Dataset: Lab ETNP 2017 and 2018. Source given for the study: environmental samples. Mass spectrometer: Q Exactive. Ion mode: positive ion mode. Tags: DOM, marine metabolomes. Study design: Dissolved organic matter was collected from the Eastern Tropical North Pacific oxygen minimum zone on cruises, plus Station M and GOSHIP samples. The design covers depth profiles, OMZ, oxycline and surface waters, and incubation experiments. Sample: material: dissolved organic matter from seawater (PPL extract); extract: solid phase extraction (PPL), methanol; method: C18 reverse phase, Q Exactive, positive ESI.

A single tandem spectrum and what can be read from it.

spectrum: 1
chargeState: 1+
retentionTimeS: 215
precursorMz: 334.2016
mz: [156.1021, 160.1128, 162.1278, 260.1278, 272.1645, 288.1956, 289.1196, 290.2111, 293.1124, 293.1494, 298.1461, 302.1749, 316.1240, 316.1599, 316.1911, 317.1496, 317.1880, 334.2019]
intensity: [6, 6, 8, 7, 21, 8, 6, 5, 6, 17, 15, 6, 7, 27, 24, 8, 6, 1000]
Tentative composition C19H28NO4+. A better scan would help confirm this.
